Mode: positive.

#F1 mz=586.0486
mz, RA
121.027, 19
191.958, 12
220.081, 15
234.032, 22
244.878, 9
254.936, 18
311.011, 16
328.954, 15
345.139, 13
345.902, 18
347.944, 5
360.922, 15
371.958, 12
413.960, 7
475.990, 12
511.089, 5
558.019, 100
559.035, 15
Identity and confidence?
Mass differences fit HCN to 559.035, C2H4 to 558.019. Formula: undetermined. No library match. Eluted at 1.2 min.

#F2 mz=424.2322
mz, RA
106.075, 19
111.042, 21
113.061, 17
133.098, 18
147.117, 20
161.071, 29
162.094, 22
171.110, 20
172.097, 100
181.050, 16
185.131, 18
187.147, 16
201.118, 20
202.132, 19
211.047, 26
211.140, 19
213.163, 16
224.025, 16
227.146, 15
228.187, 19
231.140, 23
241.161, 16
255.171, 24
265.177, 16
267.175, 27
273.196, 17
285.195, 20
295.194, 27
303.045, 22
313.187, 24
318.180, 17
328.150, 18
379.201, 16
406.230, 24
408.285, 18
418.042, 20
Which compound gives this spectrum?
Ion formula probably C22H34NO7+. Eluted at 3.6 min.

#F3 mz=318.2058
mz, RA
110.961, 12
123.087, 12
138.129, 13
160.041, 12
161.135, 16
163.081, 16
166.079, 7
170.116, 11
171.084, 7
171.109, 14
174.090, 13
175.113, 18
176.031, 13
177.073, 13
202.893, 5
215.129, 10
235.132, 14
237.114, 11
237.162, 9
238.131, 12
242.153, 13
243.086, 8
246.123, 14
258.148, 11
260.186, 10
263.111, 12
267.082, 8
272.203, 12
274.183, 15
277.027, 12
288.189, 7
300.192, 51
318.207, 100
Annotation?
Ion formula probably C19H28NO3+. Eluted at 2.9 min.

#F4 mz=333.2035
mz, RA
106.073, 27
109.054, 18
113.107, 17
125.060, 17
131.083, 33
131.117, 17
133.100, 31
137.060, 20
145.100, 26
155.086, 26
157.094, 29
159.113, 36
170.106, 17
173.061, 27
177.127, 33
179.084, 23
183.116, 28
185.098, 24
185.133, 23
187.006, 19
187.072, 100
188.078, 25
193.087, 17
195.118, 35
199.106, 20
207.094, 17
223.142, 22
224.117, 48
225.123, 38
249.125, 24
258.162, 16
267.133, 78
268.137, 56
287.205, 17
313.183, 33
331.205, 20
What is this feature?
Ion formula probably C20H29O4+. A better scan would help confirm this. Much of the strong signal is not assigned to this ion. Eluted at 3.6 min.

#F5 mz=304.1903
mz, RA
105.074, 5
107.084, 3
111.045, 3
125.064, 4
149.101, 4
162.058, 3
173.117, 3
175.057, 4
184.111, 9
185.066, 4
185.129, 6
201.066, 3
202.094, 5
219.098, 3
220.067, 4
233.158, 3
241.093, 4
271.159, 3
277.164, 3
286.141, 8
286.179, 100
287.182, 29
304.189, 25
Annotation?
Ion formula probably C18H26NO3+. Eluted at 3.3 min.
Assigned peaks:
184.111 = C13H14N+ (C5H12O3 lost)
286.179 = C18H24NO2+ (H2O lost)
304.189 = C18H26NO3+ precursor

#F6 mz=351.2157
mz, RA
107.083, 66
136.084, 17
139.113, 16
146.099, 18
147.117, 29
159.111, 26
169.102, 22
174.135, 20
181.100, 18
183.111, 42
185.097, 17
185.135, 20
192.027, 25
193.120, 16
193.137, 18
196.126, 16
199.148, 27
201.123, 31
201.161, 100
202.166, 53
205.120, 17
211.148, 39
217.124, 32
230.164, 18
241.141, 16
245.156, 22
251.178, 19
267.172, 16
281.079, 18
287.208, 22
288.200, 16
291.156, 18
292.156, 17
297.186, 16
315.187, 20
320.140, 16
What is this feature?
Composition C20H31O5+; not identified further. Much of the strong signal is not assigned to this ion. Eluted at 3.5 min.

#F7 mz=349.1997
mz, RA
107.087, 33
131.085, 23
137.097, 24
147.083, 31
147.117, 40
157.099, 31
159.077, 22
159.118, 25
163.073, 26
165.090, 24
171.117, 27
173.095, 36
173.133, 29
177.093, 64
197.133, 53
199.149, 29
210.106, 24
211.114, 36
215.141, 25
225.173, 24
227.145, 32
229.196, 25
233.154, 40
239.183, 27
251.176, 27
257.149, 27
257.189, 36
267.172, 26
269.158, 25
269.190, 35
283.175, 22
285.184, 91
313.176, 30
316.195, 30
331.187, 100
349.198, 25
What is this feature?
Likely formula C20H28O5 ([M+H]+, ion C20H29O5+). Eluted at 3.8 min.

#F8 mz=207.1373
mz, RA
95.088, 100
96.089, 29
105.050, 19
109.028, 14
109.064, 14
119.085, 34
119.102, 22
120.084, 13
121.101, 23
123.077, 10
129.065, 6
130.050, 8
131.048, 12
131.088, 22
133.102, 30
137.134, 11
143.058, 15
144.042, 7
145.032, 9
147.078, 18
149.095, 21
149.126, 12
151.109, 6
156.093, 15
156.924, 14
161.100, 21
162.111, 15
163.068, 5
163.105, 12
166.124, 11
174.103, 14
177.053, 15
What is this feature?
Ion formula probably C13H19O2+. Much of the strong signal is not assigned to this ion. Eluted at 2.9 min.

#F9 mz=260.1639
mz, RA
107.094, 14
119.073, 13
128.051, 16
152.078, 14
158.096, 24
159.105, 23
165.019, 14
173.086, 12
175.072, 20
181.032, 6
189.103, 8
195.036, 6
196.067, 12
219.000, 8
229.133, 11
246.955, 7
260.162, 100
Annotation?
Ion formula probably C16H22NO2+. Eluted at 3.1 min.

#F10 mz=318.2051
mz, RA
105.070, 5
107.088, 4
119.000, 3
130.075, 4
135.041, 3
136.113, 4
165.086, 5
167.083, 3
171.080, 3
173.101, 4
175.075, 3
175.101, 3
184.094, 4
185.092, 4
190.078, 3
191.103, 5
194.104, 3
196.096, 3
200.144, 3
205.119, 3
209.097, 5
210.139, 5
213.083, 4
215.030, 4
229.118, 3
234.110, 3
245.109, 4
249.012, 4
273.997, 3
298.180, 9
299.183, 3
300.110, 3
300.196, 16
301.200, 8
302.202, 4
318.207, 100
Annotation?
Ion formula probably C19H28NO3+. Eluted at 3.3 min.

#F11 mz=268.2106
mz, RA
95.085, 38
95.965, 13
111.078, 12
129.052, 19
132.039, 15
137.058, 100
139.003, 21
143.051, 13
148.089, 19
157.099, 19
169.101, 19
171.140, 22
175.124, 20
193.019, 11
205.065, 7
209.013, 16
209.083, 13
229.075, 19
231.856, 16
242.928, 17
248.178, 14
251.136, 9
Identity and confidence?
By mass alone: 95.085 C7H11+. Formula: undetermined. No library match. Eluted at 2.7 min.

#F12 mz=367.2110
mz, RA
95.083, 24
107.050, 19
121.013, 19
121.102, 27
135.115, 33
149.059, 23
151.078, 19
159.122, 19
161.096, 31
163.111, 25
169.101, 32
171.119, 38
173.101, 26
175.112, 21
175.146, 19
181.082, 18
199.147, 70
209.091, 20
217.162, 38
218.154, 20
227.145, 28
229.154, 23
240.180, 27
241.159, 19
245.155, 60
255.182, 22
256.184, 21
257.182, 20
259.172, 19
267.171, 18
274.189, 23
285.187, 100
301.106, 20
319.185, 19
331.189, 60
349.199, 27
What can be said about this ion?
Likely formula C20H30O6 ([M+H]+, ion C20H31O6+). Eluted at 3.6 min.

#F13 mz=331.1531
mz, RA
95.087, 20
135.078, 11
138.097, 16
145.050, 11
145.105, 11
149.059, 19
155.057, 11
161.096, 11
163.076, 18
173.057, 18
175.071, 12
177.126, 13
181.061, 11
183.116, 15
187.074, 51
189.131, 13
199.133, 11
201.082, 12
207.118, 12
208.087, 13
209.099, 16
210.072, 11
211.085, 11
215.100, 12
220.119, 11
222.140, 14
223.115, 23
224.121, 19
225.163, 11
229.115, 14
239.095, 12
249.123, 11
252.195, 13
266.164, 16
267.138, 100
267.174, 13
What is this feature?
Likely formula C19H22O5 ([M+H]+, ion C19H23O5+). Eluted at 3.6 min.

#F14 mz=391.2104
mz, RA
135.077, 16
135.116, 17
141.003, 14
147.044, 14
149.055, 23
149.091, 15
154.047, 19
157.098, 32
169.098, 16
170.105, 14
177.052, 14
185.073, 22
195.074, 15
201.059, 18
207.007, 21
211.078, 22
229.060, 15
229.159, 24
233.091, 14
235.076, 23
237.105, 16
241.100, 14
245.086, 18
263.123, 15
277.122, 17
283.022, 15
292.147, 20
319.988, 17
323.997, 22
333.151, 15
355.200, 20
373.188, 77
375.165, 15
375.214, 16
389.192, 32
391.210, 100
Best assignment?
Mass differences fit C6H10O5 to 229.159. By mass alone: 149.091 C5H13N2O3+. Formula: undetermined. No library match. Eluted at 3.6 min.

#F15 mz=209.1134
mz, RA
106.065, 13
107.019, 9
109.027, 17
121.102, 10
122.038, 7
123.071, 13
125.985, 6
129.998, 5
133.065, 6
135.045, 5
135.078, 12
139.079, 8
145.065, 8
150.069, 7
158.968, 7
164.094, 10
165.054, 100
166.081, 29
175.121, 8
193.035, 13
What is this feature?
Formula: undetermined. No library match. Eluted at 3.0 min.

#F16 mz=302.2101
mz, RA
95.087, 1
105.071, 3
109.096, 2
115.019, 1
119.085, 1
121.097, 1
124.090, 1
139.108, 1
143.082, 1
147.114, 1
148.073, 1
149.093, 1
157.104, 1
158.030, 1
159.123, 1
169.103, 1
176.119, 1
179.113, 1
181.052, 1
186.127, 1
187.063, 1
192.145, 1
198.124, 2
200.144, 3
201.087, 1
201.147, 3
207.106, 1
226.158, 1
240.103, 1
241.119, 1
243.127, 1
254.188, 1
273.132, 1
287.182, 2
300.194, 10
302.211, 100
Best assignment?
Ion formula probably C19H28NO2+. Eluted at 3.7 min.

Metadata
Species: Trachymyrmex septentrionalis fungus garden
Acquired on: maXis
Preparation in this study: Fungus garden extracted with DCM:MeOH 2:1; UPLC on Kinetex 1.7 um C18 column (50x2.1 mm) with maXis Q-TOF (Bruker) ESI MS/MS.
Method: C18 UHPLC, maXis Q-TOF ESI
Extract: DCM:MeOH 2:1
Material: fungus garden
Dataset: 20180213 NSF FGA metadata MassIVE
MassIVE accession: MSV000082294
